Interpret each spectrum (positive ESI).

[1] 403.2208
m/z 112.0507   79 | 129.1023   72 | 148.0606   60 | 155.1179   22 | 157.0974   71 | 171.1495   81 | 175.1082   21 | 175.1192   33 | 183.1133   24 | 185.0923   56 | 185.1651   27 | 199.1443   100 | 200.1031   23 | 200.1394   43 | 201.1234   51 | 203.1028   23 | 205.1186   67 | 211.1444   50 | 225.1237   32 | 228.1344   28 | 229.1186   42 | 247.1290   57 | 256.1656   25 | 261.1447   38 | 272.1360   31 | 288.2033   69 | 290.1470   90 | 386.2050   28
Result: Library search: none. No formula scored well. Low-mass fragments fit 171.1495 C9H19N2O+, 157.0974 C7H13N2O2+, 155.1179 C8H15N2O+, 148.0606 C5H10NO4+, 112.0507 C4H6N3O+. tR 0.7 min.

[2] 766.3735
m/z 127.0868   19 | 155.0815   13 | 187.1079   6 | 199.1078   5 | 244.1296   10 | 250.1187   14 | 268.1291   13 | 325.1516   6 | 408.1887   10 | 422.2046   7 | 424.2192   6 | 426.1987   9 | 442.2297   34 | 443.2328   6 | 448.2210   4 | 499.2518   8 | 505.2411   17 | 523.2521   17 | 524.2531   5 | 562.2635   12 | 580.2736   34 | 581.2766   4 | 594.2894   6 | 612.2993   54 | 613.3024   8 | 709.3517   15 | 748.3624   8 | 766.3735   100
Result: Tentative composition C33H52N9O12+. tR 1.2 min.
Peaks:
766.3735 precursor
748.3624 C33H50N9O11+ loss of H2O
709.3517 C31H49N8O11+ loss of C2H3NO
612.2993 C26H42N7O10+
268.1291 C12H18N3O4+
250.1187 C12H16N3O3+
244.1296 C10H18N3O4+
199.1078 C9H15N2O3+
187.1079 C8H15N2O3+
155.0815 C7H11N2O2+
127.0868 C6H11N2O+

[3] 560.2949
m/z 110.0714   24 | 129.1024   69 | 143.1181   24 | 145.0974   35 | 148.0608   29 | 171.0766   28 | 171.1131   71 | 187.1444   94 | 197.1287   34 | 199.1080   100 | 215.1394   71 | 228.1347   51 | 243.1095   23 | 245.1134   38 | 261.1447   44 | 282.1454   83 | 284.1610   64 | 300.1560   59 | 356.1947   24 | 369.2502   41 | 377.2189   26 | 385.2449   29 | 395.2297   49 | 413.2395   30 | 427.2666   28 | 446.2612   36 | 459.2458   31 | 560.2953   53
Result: Likely formula C24H41N5O10 ([M+H]+, ion C24H42N5O10+). tR 1.8 min.
Peaks:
560.2953 precursor
459.2458 C20H35N4O8+
446.2612 C19H36N5O7+
427.2666 C18H39N2O9+
395.2297 C19H31N4O5+
377.2189 C19H29N4O4+
369.2502 C18H33N4O4+
356.1947 C17H28N2O6+•
300.1560 C13H22N3O5+
284.1610 C13H22N3O4+
282.1454 C13H20N3O4+
261.1447 C11H21N2O5+
245.1134 C10H17N2O5+
243.1095 C9H15N4O4+
228.1347 C10H18N3O3+
215.1394 C10H19N2O3+
199.1080 C9H15N2O3+
197.1287 C10H17N2O2+
187.1444 C9H19N2O2+
171.1131 C8H15N2O2+
171.0766 C7H11N2O3+
148.0608 C5H10NO4+
145.0974 C6H13N2O2+
143.1181 C7H15N2O+
110.0714 C5H8N3+

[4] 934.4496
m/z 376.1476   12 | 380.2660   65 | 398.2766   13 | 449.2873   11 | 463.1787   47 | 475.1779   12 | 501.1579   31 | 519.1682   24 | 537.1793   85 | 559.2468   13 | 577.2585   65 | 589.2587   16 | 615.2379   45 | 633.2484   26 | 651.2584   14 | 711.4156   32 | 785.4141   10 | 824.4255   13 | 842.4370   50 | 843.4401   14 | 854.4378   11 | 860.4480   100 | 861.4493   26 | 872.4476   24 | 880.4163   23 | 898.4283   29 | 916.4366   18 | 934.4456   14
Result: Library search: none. No formula scored well. Precursor loses 2 H2O to 898.4283, 3 H2O to 880.4163, C2H2O3 to 860.4480. tR 2.3 min.

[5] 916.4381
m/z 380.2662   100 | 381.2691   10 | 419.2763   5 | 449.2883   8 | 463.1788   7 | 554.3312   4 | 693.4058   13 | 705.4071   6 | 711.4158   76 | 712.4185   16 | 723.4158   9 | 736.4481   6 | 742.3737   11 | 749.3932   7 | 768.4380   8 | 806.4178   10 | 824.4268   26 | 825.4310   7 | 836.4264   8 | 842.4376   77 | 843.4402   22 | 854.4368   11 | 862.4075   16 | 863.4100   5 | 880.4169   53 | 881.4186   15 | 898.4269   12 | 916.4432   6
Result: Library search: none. No formula scored well. Precursor loses H2O to 898.4269, 2 H2O to 880.4169, 3 H2O to 862.4075, C2H2O3 to 842.4376. tR 2.3 min.

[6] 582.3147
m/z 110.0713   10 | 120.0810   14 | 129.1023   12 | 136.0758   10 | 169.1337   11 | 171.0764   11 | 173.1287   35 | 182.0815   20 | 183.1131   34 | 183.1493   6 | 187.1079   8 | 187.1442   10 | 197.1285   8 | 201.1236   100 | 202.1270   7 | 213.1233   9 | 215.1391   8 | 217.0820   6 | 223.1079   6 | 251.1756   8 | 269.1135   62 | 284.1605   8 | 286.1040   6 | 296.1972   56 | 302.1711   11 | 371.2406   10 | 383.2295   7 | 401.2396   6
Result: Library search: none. Formula candidates: C30H45N3NaO7+ (score 0.09, explains 100%). Low-mass fragments fit 173.1287 C8H17N2O2+, 171.0764 C7H11N2O3+, 169.1337 C9H17N2O+, 136.0758 C8H10NO+, 120.0810 C8H10N+, 110.0713 C5H8N3+. tR 2.6 min.

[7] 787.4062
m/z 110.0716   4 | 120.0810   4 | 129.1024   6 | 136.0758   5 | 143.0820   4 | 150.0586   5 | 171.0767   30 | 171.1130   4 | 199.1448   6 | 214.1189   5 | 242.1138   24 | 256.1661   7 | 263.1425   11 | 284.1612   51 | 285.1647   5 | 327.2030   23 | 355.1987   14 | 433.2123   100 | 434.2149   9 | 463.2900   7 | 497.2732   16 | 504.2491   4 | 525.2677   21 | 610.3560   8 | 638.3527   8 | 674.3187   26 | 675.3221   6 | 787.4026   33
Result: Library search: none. No formula scored well. Low-mass fragments fit 171.0767 C7H11N2O3+, 136.0758 C8H10NO+. tR 2.9 min.

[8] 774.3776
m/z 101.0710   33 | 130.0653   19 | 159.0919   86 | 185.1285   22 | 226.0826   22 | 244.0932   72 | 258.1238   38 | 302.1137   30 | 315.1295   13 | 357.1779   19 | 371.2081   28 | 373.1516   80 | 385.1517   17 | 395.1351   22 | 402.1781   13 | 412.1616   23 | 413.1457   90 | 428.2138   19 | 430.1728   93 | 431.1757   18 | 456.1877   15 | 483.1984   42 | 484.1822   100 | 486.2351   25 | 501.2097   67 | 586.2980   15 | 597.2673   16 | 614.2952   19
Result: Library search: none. No formula scored well. Low-mass fragments fit 159.0919 C10H11N2+, 130.0653 C9H8N+, 101.0710 C4H9N2O+. tR 3.1 min.

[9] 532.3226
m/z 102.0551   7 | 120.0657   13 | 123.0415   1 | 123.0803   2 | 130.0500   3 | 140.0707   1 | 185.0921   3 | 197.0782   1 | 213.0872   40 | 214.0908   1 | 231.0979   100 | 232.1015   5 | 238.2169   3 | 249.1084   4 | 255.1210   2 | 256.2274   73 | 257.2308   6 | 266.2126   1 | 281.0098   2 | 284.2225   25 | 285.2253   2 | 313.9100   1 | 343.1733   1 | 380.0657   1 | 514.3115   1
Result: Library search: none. No formula scored well. Low-mass fragments fit 120.0657 C4H10NO3+, 102.0551 C4H8NO2+. tR 5.3 min.

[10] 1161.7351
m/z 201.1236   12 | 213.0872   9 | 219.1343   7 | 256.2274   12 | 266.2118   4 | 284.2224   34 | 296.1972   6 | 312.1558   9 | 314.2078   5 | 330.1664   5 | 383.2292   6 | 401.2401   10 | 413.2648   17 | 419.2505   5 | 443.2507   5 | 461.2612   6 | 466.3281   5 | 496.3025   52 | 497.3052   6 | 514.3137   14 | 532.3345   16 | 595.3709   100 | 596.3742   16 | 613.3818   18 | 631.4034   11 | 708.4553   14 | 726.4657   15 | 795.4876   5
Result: Tentative composition C54H101N10O17+. Another ion of the same compound would help confirm this. tR 6.8 min.
Peaks:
296.1972 C15H26N3O3+
284.2224 C16H30NO3+
266.2118 C16H28NO2+
256.2274 C15H30NO2+
219.1343 C9H19N2O4+
213.0872 C9H13N2O4+
201.1236 C9H17N2O3+

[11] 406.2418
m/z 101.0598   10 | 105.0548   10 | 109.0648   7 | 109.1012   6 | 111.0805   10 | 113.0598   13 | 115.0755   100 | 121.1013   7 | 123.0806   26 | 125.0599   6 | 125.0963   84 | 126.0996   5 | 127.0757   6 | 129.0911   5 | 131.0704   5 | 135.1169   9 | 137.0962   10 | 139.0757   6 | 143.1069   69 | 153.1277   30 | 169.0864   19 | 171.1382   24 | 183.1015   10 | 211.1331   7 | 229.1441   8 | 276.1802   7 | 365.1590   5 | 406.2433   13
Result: Tentative composition C19H36NO8+. tR 7.3 min.
Peaks:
406.2433 precursor
276.1802 C13H26NO5+
229.1441 C12H21O4+
211.1331 C12H19O3+
183.1015 C10H15O3+
171.1382 C10H19O2+
169.0864 C9H13O3+
153.1277 C10H17O+
143.1069 C8H15O2+
139.0757 C8H11O2+
137.0962 C9H13O+
135.1169 C10H15+
131.0704 C6H11O3+
127.0757 C7H11O2+
125.0963 C8H13O+
125.0599 C7H9O2+
123.0806 C8H11O+
121.1013 C9H13+
115.0755 C6H11O2+
113.0598 C6H9O2+
111.0805 C7H11O+
109.1012 C8H13+
109.0648 C7H9O+
105.0548 C4H9O3+
101.0598 C5H9O2+

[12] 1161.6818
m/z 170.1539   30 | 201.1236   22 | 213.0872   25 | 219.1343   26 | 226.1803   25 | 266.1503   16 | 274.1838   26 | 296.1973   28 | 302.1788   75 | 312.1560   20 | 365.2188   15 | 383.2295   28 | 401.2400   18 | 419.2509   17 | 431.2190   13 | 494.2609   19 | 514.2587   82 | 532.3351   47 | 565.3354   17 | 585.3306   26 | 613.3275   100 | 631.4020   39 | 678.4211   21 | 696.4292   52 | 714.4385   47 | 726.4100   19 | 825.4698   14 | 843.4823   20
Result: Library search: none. No formula scored well. Low-mass fragments fit 170.1539 C10H20NO+. tR 7.9 min.

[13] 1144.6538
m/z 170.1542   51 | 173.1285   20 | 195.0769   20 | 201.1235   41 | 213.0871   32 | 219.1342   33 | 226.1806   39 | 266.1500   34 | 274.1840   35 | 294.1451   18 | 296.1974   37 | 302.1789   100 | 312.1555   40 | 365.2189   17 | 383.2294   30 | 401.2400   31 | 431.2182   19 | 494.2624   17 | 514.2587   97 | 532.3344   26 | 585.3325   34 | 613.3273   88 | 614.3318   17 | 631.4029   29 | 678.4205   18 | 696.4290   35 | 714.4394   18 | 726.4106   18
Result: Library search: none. No formula scored well. Low-mass fragments fit 173.1285 C8H17N2O2+, 170.1542 C10H20NO+. tR 7.9 min.

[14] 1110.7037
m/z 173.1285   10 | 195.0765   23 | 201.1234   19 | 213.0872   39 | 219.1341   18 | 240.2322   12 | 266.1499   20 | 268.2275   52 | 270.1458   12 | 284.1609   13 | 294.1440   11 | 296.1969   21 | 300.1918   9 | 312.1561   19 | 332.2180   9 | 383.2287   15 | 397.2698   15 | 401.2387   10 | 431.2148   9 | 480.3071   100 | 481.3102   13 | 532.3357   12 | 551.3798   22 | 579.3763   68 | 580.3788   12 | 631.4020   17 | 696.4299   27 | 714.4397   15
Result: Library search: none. No formula scored well. Low-mass fragments fit 173.1285 C8H17N2O2+. tR 8.4 min.

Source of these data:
Species: Pseudomonas sp. OV546
MS platform: Q Exactive
Preparation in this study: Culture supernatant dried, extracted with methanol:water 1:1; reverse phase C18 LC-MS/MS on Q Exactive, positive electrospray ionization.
Material: culture supernatant
Medium: R2A
Method: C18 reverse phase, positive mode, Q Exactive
Extract: methanol-water (1:1)
Strain: Pseudomonas sp. OV546
Data set: Populus trees 153 microbial isolates
Keywords: Populus tree, Plant-microbiome
